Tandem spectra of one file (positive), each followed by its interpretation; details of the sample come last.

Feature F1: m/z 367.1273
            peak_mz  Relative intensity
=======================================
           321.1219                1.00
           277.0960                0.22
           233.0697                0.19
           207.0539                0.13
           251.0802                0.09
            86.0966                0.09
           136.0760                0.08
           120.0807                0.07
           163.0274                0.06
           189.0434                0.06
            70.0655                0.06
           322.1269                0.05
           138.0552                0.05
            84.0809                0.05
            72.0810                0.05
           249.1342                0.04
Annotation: Mass differences fit CH2O2 to 321.1219. Low-mass fragments fit 138.0552 C7H8NO2+, 136.0760 C8H10NO+, 120.0807 C8H10N+, 86.0966 C5H12N+, 70.0655 C4H8N+. tR 1.2 min.

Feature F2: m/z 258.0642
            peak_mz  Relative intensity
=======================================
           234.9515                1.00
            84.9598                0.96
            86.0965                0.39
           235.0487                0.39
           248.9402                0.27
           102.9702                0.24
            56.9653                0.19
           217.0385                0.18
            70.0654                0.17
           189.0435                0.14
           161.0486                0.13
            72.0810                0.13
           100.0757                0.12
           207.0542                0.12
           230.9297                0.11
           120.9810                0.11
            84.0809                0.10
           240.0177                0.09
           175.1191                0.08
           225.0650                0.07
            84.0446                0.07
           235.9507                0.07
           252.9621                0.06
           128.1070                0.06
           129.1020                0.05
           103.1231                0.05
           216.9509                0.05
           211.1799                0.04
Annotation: Likely calcium adduct ion: CaC9H16NO5+. (p = 0.54). tR 1.2 min.

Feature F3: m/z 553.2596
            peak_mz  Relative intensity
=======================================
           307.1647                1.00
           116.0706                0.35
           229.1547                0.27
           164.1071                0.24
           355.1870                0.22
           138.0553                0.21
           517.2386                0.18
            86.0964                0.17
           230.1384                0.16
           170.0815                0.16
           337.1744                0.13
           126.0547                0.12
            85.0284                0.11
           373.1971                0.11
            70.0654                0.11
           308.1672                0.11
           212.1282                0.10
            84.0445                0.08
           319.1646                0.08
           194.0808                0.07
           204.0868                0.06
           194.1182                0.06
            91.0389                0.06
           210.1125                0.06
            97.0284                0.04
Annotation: Mass differences fit 2 H2O to 517.2386, C6H12O6 to 373.1971, C12H20O10 to 229.1547. Low-mass fragments fit 170.0815 C8H12NO3+, 138.0553 C7H8NO2+, 116.0706 C5H10NO2+, 91.0389 C3H7O3+, 86.0964 C5H12N+, 85.0284 C4H5O2+, 84.0445 C4H6NO+, 70.0654 C4H8N+. Commonly read as 86.0964 (leucine or isoleucine immonium), though other structures fit. tR 1.1 min.

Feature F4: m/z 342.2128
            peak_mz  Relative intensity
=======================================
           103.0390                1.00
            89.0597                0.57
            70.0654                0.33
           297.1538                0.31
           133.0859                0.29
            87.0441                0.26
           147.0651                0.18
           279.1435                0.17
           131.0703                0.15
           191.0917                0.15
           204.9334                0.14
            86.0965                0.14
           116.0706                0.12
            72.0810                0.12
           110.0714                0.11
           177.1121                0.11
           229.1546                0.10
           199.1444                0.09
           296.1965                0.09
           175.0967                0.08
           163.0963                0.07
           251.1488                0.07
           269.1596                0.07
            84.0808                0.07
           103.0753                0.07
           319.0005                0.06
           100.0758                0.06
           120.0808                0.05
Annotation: Ion formula probably C14H32NO8+. (p = 0.81). tR 1.2 min.
Annotated peaks: 297.1538 C12H25O8+ loss of C2H7N | 279.1435 C12H23O7+ loss of C2H9NO | 269.1596 C11H25O7+ loss of C3H7NO | 251.1488 C11H23O6+ loss of C3H9NO2 | 177.1121 C8H17O4+ | 175.0967 C8H15O4+ | 163.0963 C7H15O4+ | 147.0651 C6H11O4+ | 131.0703 C6H11O3+ | 103.0753 C5H11O2+ | 103.0390 C4H7O3+ | 89.0597 C4H9O2+ | 87.0441 C4H7O2+

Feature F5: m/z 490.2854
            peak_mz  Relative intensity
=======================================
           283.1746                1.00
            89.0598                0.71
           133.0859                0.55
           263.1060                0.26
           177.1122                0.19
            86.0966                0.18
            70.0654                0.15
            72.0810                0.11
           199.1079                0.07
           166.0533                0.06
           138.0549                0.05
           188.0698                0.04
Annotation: Low-mass fragments fit 89.0598 C4H9O2+, 86.0966 C5H12N+, 72.0810 C4H10N+, 70.0654 C4H8N+. Commonly read as 89.0598 (polyethylene glycol unit), 86.0966 (leucine or isoleucine immonium), 70.0654 (proline immonium), though other structures fit. tR 1.1 min.

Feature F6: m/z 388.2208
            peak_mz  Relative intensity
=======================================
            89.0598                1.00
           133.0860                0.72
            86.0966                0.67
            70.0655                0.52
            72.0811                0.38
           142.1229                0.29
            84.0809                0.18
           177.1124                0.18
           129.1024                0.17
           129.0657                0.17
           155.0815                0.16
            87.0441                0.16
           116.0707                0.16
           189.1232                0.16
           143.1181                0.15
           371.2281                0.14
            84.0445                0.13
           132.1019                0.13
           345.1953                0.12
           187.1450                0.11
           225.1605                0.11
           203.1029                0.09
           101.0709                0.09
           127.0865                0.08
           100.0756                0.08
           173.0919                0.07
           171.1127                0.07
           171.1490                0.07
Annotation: Low-mass fragments fit 173.0919 C7H13N2O3+, 143.1181 C7H15N2O+, 142.1229 C8H16NO+, 129.1024 C6H13N2O+, 129.0657 C5H9N2O2+, 116.0707 C5H10NO2+, 101.0709 C4H9N2O+, 89.0598 C4H9O2+, 87.0441 C4H7O2+, 86.0966 C5H12N+, 84.0809 C5H10N+, 84.0445 C4H6NO+, 72.0811 C4H10N+, 70.0655 C4H8N+. Commonly read as 89.0598 (polyethylene glycol unit), 86.0966 (leucine or isoleucine immonium), 84.0809 (lysine or pipecolate immonium), though other structures fit. tR 1.1 min.

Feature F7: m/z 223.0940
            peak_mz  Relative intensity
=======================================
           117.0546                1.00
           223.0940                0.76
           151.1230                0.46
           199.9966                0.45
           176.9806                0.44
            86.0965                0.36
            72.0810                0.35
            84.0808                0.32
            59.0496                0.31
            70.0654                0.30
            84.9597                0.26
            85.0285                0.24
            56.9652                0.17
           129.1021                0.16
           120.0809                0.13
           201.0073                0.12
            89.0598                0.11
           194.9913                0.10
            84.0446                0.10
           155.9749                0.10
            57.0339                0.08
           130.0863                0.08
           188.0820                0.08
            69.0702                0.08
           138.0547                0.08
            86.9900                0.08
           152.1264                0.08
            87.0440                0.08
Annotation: Low-mass fragments fit 120.0809 C8H10N+, 117.0546 C5H9O3+, 89.0598 C4H9O2+, 87.0440 C4H7O2+, 86.0965 C5H12N+, 85.0285 C4H5O2+, 84.0808 C5H10N+, 84.0446 C4H6NO+, 72.0810 C4H10N+, 70.0654 C4H8N+, 69.0702 C5H9+, 59.0496 C3H7O+, 57.0339 C3H5O+. Commonly read as 86.0965 (leucine or isoleucine immonium), 84.0808 (lysine or pipecolate immonium), 70.0654 (proline immonium), though other structures fit. tR 1.2 min.

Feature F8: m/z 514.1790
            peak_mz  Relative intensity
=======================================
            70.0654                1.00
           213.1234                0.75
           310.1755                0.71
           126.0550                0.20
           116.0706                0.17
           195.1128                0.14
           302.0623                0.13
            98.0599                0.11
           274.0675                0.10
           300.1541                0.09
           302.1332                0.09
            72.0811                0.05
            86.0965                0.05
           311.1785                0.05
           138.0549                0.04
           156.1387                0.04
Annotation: Likely formula C21H31N5O6S2 ([M+H]+, ion C21H32N5O6S2+). (p = 0.73). tR 1.1 min.
Annotated peaks: 310.1755 C15H24N3O4+ | 213.1234 C10H17N2O3+ | 195.1128 C10H15N2O2+ | 156.1387 C9H18NO+ | 138.0549 C7H8NO2+ | 126.0550 C6H8NO2+ | 116.0706 C5H10NO2+ | 98.0599 C5H8NO+ | 86.0965 C5H12N+ | 72.0811 C4H10N+ | 70.0654 C4H8N+
Candidates for C21H31N5O6S2 [M+H]+, with the chance of each: NC1CSSCC(C(=O)N2CCCC2C(=O)N2CCCC2C(=O)N2CCCC2C(=O)O)NC1=O (in silico), p=0.15 | none of these, p=0.85

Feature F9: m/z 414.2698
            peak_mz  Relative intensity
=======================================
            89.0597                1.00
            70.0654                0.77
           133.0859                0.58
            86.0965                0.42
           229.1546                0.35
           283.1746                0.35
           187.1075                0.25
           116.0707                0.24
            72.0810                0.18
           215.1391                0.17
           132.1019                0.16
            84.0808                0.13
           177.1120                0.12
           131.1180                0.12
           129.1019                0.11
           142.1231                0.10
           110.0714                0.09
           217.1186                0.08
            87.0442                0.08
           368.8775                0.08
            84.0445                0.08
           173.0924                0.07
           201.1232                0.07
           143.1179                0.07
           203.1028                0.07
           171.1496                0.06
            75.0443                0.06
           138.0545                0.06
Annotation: Low-mass fragments fit 171.1496 C9H19N2O+, 142.1231 C8H16NO+, 116.0707 C5H10NO2+, 89.0597 C4H9O2+, 87.0442 C4H7O2+, 86.0965 C5H12N+, 84.0808 C5H10N+, 84.0445 C4H6NO+, 75.0443 C3H7O2+, 72.0810 C4H10N+, 70.0654 C4H8N+. Commonly read as 89.0597 (polyethylene glycol unit), 86.0965 (leucine or isoleucine immonium), 70.0654 (proline immonium), though other structures fit. tR 1.2 min.

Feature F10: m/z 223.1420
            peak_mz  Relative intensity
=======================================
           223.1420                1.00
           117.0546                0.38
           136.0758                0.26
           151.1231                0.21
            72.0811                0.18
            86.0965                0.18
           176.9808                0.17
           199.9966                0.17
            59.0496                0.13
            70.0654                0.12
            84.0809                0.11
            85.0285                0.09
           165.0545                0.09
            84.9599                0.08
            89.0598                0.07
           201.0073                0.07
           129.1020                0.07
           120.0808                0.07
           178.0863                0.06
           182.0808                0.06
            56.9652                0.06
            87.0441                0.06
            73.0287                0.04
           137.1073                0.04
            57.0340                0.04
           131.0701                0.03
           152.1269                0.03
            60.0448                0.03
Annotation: Likely formula C10H20N2O2 ([M+Na]+, ion C10H20N2NaO2+). Class: Carboxylic acids and derivatives. This ion alone may not settle the call. (p = 0.82). tR 1.1 min.
Annotated peaks: 223.1420 precursor | 151.1231 C9H15N2+ loss of CH5NaO2 | 137.1073 C8H13N2+ loss of C2H7NaO2 | 136.0758 C8H10NO+ loss of C2H10NNaO | 129.1020 C6H13N2O+ loss of C4H7NaO | 120.0808 C8H10N+ | 87.0441 C4H7O2+ | 86.0965 C5H12N+ | 85.0285 C4H5O2+ | 84.0809 C5H10N+ | 73.0287 C3H5O2+ | 72.0811 C4H10N+ | 70.0654 C4H8N+ | 60.0448 C2H6NO+ | 59.0496 C3H7O+ | 57.0340 C3H5O+

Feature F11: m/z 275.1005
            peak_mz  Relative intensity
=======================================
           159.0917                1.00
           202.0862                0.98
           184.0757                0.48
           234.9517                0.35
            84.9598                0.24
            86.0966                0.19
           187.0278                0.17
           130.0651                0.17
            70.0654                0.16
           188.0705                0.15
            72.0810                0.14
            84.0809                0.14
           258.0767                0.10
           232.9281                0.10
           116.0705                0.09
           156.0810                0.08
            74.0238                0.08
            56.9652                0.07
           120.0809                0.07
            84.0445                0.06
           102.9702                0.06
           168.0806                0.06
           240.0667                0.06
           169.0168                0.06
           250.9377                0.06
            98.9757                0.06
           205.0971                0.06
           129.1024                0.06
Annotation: Low-mass fragments fit 159.0917 C10H11N2+, 130.0651 C9H8N+, 129.1024 C6H13N2O+, 120.0809 C8H10N+, 116.0705 C5H10NO2+, 86.0966 C5H12N+, 84.0809 C5H10N+, 84.0445 C4H6NO+, 74.0238 C2H4NO2+, 72.0810 C4H10N+, 70.0654 C4H8N+. Commonly read as 159.0917 (tryptophan immonium), 130.0651 (indole methylene), 70.0654 (proline immonium), though other structures fit. tR 1.2 min.

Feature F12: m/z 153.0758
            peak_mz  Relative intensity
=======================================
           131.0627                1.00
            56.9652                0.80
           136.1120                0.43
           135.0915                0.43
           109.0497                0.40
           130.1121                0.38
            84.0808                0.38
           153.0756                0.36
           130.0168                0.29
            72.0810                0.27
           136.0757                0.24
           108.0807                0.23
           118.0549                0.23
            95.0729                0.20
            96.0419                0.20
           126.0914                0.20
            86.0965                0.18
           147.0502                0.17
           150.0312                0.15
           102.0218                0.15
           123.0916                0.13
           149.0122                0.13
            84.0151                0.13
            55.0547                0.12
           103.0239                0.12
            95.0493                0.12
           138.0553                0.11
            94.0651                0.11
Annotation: Low-mass fragments fit 86.0965 C5H12N+, 84.0808 C5H10N+. Commonly read as 86.0965 (leucine or isoleucine immonium), 84.0808 (lysine or pipecolate immonium), though other structures fit. tR 1.2 min.

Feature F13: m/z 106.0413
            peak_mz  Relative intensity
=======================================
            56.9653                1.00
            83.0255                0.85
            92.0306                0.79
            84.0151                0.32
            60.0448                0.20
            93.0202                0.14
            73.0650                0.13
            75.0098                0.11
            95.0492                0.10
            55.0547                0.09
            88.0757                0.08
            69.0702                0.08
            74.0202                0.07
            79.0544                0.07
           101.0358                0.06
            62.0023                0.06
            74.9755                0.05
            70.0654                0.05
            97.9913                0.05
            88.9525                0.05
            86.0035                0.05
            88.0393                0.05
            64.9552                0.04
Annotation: Low-mass fragments fit 70.0654 C4H8N+, 55.0547 C4H7+. tR 1.2 min.

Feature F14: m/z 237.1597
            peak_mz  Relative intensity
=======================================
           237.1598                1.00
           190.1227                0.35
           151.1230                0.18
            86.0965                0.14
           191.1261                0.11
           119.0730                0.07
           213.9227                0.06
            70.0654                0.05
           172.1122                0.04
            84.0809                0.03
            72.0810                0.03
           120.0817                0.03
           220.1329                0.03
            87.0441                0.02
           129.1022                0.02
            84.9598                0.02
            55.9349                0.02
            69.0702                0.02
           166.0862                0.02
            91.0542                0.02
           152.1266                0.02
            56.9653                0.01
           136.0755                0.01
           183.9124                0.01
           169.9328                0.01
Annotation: Ion formula probably C13H21N2O2+. (p = 0.53). tR 1.2 min.
Annotated peaks: 237.1598 precursor | 220.1329 C13H18NO2+ loss of NH3 | 190.1227 C12H16NO+ loss of CH5NO | 172.1122 C12H14N+ loss of CH7NO2 | 166.0862 C9H12NO2+ loss of C4H9N | 151.1230 C9H15N2+ loss of C4H6O2 | 136.0755 C8H10NO+ | 129.1022 C6H13N2O+ | 120.0817 C8H10N+ | 119.0730 C8H9N+• | 91.0542 C7H7+ | 87.0441 C4H7O2+ | 86.0965 C5H12N+ | 84.0809 C5H10N+ | 72.0810 C4H10N+ | 70.0654 C4H8N+ | 69.0702 C5H9+

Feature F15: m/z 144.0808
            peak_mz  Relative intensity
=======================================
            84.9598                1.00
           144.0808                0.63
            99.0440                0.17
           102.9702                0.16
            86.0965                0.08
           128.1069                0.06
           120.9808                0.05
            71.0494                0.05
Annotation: Ion formula probably C10H10N+. Some main peaks are unassigned, so the spectrum may be mixed. tR 1.2 min.

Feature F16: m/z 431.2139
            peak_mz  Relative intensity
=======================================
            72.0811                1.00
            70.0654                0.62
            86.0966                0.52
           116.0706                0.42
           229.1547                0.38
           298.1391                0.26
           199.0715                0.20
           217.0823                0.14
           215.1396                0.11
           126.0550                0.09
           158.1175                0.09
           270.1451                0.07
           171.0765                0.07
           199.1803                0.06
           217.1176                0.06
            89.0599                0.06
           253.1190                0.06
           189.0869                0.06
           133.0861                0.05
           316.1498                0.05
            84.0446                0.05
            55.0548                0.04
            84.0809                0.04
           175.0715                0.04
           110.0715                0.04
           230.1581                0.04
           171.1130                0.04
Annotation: Likely formula C18H30N4O8 ([M+H]+, ion C18H31N4O8+). (p = 0.77). tR 1.1 min.
Annotated peaks: 316.1498 C13H22N3O6+ | 298.1391 C13H20N3O5+ | 270.1451 C12H20N3O4+ | 253.1190 C12H17N2O4+ | 229.1547 C11H21N2O3+ | 217.1176 C9H17N2O4+ | 217.0823 C8H13N2O5+ | 215.1396 C10H19N2O3+ | 199.1803 C11H23N2O+ | 199.0715 C8H11N2O4+ | 189.0869 C7H13N2O4+ | 175.0715 C6H11N2O4+ | 171.1130 C8H15N2O2+ | 171.0765 C7H11N2O3+ | 158.1175 C8H16NO2+ | 126.0550 C6H8NO2+ | 116.0706 C5H10NO2+ | 110.0715 C5H8N3+ | 89.0599 C4H9O2+ | 86.0966 C5H12N+ | 84.0809 C5H10N+ | 84.0446 C4H6NO+ | 72.0811 C4H10N+ | 70.0654 C4H8N+ | 55.0548 C4H7+

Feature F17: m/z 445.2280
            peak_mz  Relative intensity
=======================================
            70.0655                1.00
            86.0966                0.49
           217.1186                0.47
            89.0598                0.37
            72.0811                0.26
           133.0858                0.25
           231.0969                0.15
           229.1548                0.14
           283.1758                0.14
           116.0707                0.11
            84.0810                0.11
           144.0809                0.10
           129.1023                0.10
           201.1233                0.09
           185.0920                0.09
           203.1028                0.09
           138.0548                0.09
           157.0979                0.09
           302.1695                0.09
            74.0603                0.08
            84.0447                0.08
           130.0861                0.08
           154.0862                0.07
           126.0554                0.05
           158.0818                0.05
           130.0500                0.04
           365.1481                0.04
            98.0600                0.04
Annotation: Ranked ion formulas (unconfirmed): C19H33N4O8+, score 0.09. Mass differences fit C6H10O5 to 283.1758. Low-mass fragments fit 144.0809 C10H10N+, 129.1023 C6H13N2O+, 116.0707 C5H10NO2+, 89.0598 C4H9O2+, 86.0966 C5H12N+, 84.0810 C5H10N+, 84.0447 C4H6NO+, 74.0603 C3H8NO+, 72.0811 C4H10N+, 70.0655 C4H8N+. Commonly read as 89.0598 (polyethylene glycol unit), 86.0966 (leucine or isoleucine immonium), 70.0655 (proline immonium), though other structures fit. tR 1.2 min.

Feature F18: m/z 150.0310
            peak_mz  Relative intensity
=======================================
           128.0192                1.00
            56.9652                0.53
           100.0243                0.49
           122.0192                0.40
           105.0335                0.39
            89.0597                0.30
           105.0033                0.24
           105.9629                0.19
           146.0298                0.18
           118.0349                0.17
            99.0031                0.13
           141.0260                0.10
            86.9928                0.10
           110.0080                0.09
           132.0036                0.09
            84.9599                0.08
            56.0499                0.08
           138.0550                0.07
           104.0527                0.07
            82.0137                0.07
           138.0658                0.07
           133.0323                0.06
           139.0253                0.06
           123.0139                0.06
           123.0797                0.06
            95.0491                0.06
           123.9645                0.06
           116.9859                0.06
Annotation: Low-mass fragments fit 89.0597 C4H9O2+, 56.0499 C3H6N+. Commonly read as 89.0597 (polyethylene glycol unit), though other structures fit. tR 1.2 min.

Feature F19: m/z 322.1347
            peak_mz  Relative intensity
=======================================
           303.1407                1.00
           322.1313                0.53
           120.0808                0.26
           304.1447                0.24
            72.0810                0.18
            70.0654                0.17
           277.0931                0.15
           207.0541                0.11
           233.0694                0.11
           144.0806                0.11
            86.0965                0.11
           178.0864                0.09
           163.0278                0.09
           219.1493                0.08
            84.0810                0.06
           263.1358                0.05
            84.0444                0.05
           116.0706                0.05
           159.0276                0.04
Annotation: Low-mass fragments fit 144.0806 C10H10N+, 120.0808 C8H10N+, 86.0965 C5H12N+, 84.0810 C5H10N+, 72.0810 C4H10N+, 70.0654 C4H8N+. Commonly read as 120.0808 (phenylalanine immonium), 70.0654 (proline immonium), though other structures fit. tR 1.2 min.

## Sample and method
Sample origin: Homo sapiens
Mass spectrometer: Q Exactive
Study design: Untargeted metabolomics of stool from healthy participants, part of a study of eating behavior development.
Method: C18 RP-UHPLC, Q Exactive, positive mode
Extract: ethanol-water (9:1)
Clinical group: healthy
Material: stool
Title: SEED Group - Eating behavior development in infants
